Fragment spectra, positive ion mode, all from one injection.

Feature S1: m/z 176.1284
Abundant: m/z 101.060 [C5H9O2+ loss of C3H9NO] / 140.107 [C8H14NO+ loss of 2 H2O] / 176.128 [precursor]
Less abundant: m/z 55.055 [C4H7+] / 58.066 [C3H8N+] / 70.066 [C4H8N+] / 76.076 [C3H10NO+] / 87.044 [C4H7O2+ loss of C4H11NO] / 98.060 [C5H8NO+ loss of C3H10O2] / 112.112 [C7H14N+ loss of CH2O2 + H2O] / 113.071 / 116.071 [C5H10NO2+ loss of C3H8O] / 130.087 [C6H12NO2+ loss of C2H6O] / 130.123 [C7H16NO+ loss of CH2O2] / 149.012 / 158.118 [C8H16NO2+ loss of H2O] / 159.077
Low abundance: m/z 72.081 [C4H10N+] / 112.076 [C6H10NO+ loss of C2H8O2] / 115.087 / 131.002 / 140.071
Tentatively 5-(2-hydroxypropylamino)pentanoic acid, CC(O)CNCCCCC(=O)O (C8H17NO3, [M+H]+). tR 0.3 min.
Ranked candidates for C8H17NO3 [M+H]+: 5-(2-hydroxypropylamino)pentanoic acid, CC(O)CNCCCCC(=O)O 60% | 5-(3-hydroxypropylamino)pentanoic acid, O=C(O)CCCCNCCCO 9% | none of these 31%

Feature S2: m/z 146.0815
Abundant: m/z 76.040 [C2H6NO2+ loss of C4H6O] / 84.045 [C4H6NO+ loss of C2H6O2] / 84.081 [C5H10N+ loss of CH2O3] / 100.112
Less abundant: m/z 71.050 [C4H7O+ loss of C2H5NO2] / 72.081 [C4H10N+ loss of C2H2O3] / 85.065 [C5H9O+ loss of CH3NO2] / 86.060 [C4H8NO+ loss of C2H4O2] / 102.055 [C4H8NO2+ loss of C2H4O] / 130.050 [C5H8NO3+ loss of CH4] / 130.087
Low abundance: m/z 58.066 [C3H8N+ loss of C3H4O3] / 81.070 / 86.097 / 87.044 [C4H7O2+ loss of C2H5NO] / 101.116 / 104.071 [C4H10NO2+ loss of C2H2O] / 112.112 / 123.965 / 127.095 / 128.107 / 129.139
Likely formula C6H11NO3 ([M+H]+, ion C6H12NO3+). tR 0.6 min.
Ranked candidates for C6H11NO3 [M+H]+: N-Isobutyrylglycine, CC(C)C(=O)NCC(=O)O 8% | N-butyrylglycine, CCCC(=O)NCC(=O)O 6% | none of these 86%

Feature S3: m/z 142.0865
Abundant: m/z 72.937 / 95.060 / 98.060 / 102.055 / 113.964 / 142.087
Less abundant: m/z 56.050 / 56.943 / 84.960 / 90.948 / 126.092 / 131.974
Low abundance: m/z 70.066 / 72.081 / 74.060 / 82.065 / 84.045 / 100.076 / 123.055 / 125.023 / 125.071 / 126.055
Ion formula probably C7H12NO2+. May be an in-source fragment. Some main peaks are unassigned, so the spectrum may be mixed. tR 0.4 min.

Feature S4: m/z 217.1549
Abundant: m/z 70.066 [C4H8N+] / 72.081 [C4H10N+] / 84.081 [C5H10N+] / 112.076 [C6H10NO+] / 148.004
Less abundant: m/z 74.060 [C3H8NO+] / 86.060 [C4H8NO+] / 88.039 [C3H6NO2+] / 100.076 [C5H10NO+] / 114.055 [C5H8NO2+] / 116.071 [C5H10NO2+] / 129.102 [C6H13N2O+ loss of C4H8O2] / 130.086 [C6H12NO2+ loss of C4H9NO] / 157.097 [C7H13N2O2+ loss of C3H8O] / 175.108 [C7H15N2O3+ loss of C3H6] / 200.092 / 217.155 [precursor]
Low abundance: m/z 71.069 / 121.065 [C8H9O+ loss of C2H12N2O2] / 144.102 [C7H14NO2+ loss of C3H7NO] / 182.081 / 200.128 [C10H18NO3+ loss of NH3]
Likely formula C10H20N2O3 ([M+H]+, ion C10H21N2O3+). Class: Carboxylic acids and derivatives. tR 0.4 min.

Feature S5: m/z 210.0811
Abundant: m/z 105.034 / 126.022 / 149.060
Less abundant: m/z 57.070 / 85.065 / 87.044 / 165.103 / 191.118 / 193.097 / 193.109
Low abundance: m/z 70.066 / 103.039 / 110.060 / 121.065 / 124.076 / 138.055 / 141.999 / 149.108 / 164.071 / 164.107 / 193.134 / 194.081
By mass alone: 165.103 C9H13N2O+, 149.108 C9H13N2+, 103.039 C4H7O3+, 87.044 C4H7O2+, 85.065 C5H9O+, 70.066 C4H8N+. tR 0.6 min.

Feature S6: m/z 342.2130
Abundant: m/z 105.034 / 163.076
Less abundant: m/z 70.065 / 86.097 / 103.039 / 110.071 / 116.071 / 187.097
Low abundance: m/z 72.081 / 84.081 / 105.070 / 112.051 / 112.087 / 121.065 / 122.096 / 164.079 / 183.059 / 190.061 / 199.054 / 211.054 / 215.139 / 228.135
Tentative formulas, best first: C14H32NO8+ 0.25. By mass alone: 116.071 C5H10NO2+, 112.087 C5H10N3+, 112.051 C4H6N3O+, 110.071 C5H8N3+, 103.039 C4H7O3+, 86.097 C5H12N+, 70.065 C4H8N+. tR 0.7 min.

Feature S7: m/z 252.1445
Abundant: m/z 106.086 [C4H12NO2+] / 137.046
Less abundant: m/z 71.050 [C4H7O+] / 85.029 [C4H5O2+] / 88.076 [C4H10NO+] / 120.081 [C8H10N+] / 136.076 [C8H10NO+] / 182.081 [C9H12NO3+ loss of CH10O3]
Low abundance: m/z 72.081 [C4H10N+] / 84.081 / 107.090 / 112.087 / 121.065 [C8H9O+] / 129.055 [C6H9O3+] / 136.062 / 161.071 / 165.055 / 172.040 / 176.071 / 207.077 / 208.097 / 252.145 [precursor]
Likely formula C10H21NO6 ([M+H]+, ion C10H22NO6+). tR 0.4 min.

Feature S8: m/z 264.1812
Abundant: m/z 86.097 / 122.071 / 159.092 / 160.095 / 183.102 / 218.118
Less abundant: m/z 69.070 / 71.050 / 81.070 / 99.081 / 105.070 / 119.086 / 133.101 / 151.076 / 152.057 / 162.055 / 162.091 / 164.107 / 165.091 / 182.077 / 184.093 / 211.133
By mass alone: 159.092 C10H11N2+, 122.071 C6H8N3+, 99.081 C6H11O+, 86.097 C5H12N+, 71.050 C4H7O+, 69.070 C5H9+. tR 1.0 min.

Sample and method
Sample origin: Mus musculus
Mass spectrometer: Q Exactive
Study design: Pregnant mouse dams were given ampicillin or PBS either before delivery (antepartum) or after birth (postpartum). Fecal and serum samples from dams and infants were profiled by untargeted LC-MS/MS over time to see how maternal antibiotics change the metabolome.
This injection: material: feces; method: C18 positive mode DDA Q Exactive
Title: Maternal Infant Mouse Antibiotics
Tags: antibiotics, milk
MassIVE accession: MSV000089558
